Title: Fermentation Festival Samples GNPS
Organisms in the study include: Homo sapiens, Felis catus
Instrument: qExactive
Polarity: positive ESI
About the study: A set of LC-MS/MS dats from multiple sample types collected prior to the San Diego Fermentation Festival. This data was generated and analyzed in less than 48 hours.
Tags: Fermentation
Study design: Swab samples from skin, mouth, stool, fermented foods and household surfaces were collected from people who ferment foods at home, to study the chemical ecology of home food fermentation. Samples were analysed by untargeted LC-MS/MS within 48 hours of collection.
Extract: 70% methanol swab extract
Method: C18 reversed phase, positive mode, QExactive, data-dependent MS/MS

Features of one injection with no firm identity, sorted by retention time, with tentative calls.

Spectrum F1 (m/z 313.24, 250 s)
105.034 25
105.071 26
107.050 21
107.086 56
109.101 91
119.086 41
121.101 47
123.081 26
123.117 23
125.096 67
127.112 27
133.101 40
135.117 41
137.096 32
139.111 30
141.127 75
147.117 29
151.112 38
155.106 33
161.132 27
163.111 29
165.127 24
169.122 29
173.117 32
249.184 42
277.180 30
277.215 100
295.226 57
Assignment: Fragments with one fitting formula: 135.117 C10H15+, 123.117 C9H15+, 109.101 C8H13+, 107.086 C8H11+, 107.050 C7H7O+. Formula: undetermined. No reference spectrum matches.

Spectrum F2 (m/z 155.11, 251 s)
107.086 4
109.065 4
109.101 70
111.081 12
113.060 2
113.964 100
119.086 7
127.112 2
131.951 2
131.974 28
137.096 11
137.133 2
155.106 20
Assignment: Formula: undetermined. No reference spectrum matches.

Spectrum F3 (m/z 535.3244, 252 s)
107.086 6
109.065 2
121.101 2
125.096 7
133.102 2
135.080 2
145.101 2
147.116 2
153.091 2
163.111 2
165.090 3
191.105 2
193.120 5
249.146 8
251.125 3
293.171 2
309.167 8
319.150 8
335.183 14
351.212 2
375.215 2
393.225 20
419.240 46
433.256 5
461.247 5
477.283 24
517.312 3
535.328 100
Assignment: Fragments with one fitting formula: 145.101 C11H13+, 135.080 C9H11O+, 133.102 C10H13+, 125.096 C8H13O+, 107.086 C8H11+. Formula: undetermined. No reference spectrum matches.

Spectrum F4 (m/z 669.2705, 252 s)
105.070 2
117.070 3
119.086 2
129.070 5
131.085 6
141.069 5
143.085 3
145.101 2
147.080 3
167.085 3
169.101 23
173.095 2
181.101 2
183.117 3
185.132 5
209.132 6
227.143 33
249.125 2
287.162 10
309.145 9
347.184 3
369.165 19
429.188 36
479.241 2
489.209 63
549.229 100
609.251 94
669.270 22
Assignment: Fragments with one fitting formula: 169.101 C13H13+, 141.069 C11H9+, 131.085 C10H11+, 129.070 C10H9+. Formula: undetermined. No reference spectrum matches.

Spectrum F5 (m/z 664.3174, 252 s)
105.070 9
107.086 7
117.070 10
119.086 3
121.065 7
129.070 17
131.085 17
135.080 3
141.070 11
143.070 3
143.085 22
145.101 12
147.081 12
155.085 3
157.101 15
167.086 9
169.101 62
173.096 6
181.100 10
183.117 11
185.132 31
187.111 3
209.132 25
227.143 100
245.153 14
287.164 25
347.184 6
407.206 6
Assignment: Fragments with one fitting formula: 169.101 C13H13+, 157.101 C12H13+, 145.101 C11H13+, 143.085 C11H11+, 141.070 C11H9+, 131.085 C10H11+, 129.070 C10H9+, 121.065 C8H9O+, 117.070 C9H9+, 107.086 C8H11+, 105.070 C8H9+. Formula: undetermined. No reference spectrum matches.

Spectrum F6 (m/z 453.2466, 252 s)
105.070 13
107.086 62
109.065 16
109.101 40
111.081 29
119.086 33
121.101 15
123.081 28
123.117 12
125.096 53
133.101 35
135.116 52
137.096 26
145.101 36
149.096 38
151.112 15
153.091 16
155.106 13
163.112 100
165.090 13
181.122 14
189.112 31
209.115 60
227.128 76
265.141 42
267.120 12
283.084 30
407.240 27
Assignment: The ion at 227.128 would be the monomer if this is a proton-bound dimer. Fragments with one fitting formula: 163.112 C11H15O+, 151.112 C10H15O+, 149.096 C10H13O+, 145.101 C11H13+, 137.096 C9H13O+, 135.116 C10H15+, 133.101 C10H13+, 125.096 C8H13O+, 123.117 C9H15+, 123.081 C8H11O+, 119.086 C9H11+, 111.081 C7H11O+, 109.101 C8H13+, 109.065 C7H9O+, 107.086 C8H11+, 105.070 C8H9+. Formula: undetermined. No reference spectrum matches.

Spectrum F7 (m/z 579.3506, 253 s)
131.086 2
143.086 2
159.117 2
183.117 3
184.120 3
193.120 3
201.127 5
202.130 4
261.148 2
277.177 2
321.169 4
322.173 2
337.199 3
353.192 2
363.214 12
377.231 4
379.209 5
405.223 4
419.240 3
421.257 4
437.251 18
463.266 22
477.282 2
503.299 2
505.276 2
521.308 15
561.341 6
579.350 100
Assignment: Fragments with one fitting formula: 159.117 C12H15+, 143.086 C11H11+, 131.086 C10H11+. Formula: undetermined. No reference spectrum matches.

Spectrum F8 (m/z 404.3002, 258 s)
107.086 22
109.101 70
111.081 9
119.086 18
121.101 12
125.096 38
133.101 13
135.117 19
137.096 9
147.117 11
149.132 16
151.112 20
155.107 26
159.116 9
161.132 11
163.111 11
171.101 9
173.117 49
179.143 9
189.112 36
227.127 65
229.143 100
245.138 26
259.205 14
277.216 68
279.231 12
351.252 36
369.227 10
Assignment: Fragments with one fitting formula: 173.117 C9H17O3+, 171.101 C9H15O3+, 163.111 C11H15O+, 161.132 C12H17+, 159.116 C12H15+, 155.107 C9H15O2+, 151.112 C10H15O+, 149.132 C11H17+, 147.117 C11H15+, 137.096 C9H13O+, 135.117 C10H15+, 133.101 C10H13+, 125.096 C8H13O+, 119.086 C9H11+, 111.081 C7H11O+, 109.101 C8H13+, 107.086 C8H11+. Formula: undetermined. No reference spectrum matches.

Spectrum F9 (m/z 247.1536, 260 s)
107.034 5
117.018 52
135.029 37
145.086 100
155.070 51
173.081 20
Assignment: Fragments with one fitting formula: 145.086 C7H13O3+, 117.018 C4H5O4+, 107.034 C3H7O4+. Formula: undetermined. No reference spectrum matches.

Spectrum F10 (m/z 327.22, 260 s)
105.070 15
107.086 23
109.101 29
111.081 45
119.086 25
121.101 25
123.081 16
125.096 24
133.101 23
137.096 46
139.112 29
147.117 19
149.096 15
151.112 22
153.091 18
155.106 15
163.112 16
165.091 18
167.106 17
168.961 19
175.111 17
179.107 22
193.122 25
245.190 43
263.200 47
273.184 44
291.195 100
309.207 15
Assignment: Fragments with one fitting formula: 163.112 C11H15O+, 151.112 C10H15O+, 149.096 C10H13O+, 147.117 C11H15+, 139.112 C9H15O+, 137.096 C9H13O+, 133.101 C10H13+, 125.096 C8H13O+, 123.081 C8H11O+, 119.086 C9H11+, 111.081 C7H11O+, 109.101 C8H13+, 107.086 C8H11+, 105.070 C8H9+. Formula: undetermined. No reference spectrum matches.

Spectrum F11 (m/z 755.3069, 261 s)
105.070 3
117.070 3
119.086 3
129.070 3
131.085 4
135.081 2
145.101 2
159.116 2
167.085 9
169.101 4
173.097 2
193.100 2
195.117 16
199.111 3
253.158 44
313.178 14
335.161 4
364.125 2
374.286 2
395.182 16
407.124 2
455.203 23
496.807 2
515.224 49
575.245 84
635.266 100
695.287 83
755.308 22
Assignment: Formula: undetermined. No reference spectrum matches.

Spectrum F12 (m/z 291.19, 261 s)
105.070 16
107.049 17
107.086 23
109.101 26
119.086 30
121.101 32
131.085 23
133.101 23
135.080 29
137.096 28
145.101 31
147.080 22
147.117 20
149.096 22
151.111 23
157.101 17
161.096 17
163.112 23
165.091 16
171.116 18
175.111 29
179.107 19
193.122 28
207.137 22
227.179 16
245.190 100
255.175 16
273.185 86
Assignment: Fragments with one fitting formula: 171.116 C13H15+, 157.101 C12H13+, 147.117 C11H15+, 145.101 C11H13+, 133.101 C10H13+, 131.085 C10H11+, 119.086 C9H11+, 109.101 C8H13+, 107.086 C8H11+, 105.070 C8H9+. Formula: undetermined. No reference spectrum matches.

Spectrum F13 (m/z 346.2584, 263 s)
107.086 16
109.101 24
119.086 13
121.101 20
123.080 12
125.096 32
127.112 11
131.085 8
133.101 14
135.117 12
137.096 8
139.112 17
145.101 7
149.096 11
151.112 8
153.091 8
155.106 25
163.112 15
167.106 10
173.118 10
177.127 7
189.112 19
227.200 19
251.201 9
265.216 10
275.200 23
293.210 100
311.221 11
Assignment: Fragments with one fitting formula: 155.106 C9H15O2+, 145.101 C11H13+, 139.112 C9H15O+, 137.096 C9H13O+, 135.117 C10H15+, 133.101 C10H13+, 131.085 C10H11+, 127.112 C8H15O+, 125.096 C8H13O+, 123.080 C8H11O+, 119.086 C9H11+, 109.101 C8H13+, 107.086 C8H11+. Formula: undetermined. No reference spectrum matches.

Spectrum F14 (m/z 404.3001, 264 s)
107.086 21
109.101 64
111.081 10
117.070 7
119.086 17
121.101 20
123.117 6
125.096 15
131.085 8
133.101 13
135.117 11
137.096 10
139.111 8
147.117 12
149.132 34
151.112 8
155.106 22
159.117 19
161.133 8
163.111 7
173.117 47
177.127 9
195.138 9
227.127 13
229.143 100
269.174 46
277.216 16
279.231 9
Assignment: Fragments with one fitting formula: 173.117 C9H17O3+, 163.111 C11H15O+, 161.133 C12H17+, 159.117 C12H15+, 155.106 C9H15O2+, 151.112 C10H15O+, 149.132 C11H17+, 147.117 C11H15+, 135.117 C10H15+, 133.101 C10H13+, 131.085 C10H11+, 125.096 C8H13O+, 123.117 C9H15+, 119.086 C9H11+, 117.070 C9H9+, 111.081 C7H11O+, 109.101 C8H13+, 107.086 C8H11+. Formula: undetermined. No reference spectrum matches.

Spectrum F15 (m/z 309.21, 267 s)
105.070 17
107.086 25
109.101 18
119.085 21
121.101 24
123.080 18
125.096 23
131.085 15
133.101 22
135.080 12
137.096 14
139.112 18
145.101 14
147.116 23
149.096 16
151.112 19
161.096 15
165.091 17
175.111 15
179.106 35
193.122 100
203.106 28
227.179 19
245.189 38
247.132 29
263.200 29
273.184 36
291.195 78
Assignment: Fragments with one fitting formula: 147.116 C11H15+, 145.101 C11H13+, 133.101 C10H13+, 131.085 C10H11+, 119.085 C9H11+, 109.101 C8H13+, 107.086 C8H11+, 105.070 C8H9+. Formula: undetermined. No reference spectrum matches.

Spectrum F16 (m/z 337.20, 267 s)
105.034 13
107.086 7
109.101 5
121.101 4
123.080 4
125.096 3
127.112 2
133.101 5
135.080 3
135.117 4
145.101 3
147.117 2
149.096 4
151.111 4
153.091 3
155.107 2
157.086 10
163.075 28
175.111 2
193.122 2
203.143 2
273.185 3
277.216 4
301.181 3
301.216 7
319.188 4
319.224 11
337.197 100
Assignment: Fragments with one fitting formula: 157.086 C8H13O3+, 155.107 C9H15O2+, 151.111 C10H15O+, 147.117 C11H15+, 145.101 C11H13+, 135.117 C10H15+, 135.080 C9H11O+, 133.101 C10H13+, 127.112 C8H15O+, 125.096 C8H13O+, 123.080 C8H11O+, 109.101 C8H13+, 107.086 C8H11+. Formula: undetermined. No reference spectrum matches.

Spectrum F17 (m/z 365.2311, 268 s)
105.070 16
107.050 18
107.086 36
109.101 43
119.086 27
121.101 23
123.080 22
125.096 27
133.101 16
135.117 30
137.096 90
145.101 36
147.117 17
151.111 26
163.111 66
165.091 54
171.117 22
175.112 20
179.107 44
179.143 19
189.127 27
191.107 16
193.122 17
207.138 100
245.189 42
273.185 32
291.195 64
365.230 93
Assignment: Fragments with one fitting formula: 171.117 C13H15+, 163.111 C11H15O+, 147.117 C11H15+, 145.101 C11H13+, 137.096 C9H13O+, 135.117 C10H15+, 133.101 C10H13+, 125.096 C8H13O+, 123.080 C8H11O+, 119.086 C9H11+, 109.101 C8H13+, 107.086 C8H11+, 107.050 C7H7O+, 105.070 C8H9+. Formula: undetermined. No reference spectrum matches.

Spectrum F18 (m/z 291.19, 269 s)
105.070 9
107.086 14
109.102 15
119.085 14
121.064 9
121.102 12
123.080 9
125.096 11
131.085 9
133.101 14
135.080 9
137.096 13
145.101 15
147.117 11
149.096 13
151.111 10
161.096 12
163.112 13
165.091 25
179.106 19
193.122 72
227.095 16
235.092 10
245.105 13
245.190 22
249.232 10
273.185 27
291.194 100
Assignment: Fragments with one fitting formula: 147.117 C11H15+, 145.101 C11H13+, 133.101 C10H13+, 131.085 C10H11+, 125.096 C8H13O+, 119.085 C9H11+, 109.102 C8H13+, 107.086 C8H11+, 105.070 C8H9+. Formula: undetermined. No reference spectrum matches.

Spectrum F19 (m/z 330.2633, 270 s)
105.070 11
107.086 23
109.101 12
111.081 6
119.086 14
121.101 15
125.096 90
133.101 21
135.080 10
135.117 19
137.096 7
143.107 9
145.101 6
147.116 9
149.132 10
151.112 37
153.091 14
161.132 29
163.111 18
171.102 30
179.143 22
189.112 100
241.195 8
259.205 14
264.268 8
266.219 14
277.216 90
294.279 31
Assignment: Fragments with one fitting formula: 171.102 C9H15O3+, 143.107 C8H15O2+, 125.096 C8H13O+, 119.086 C9H11+, 111.081 C7H11O+, 109.101 C8H13+, 107.086 C8H11+, 105.070 C8H9+. Formula: undetermined. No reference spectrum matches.
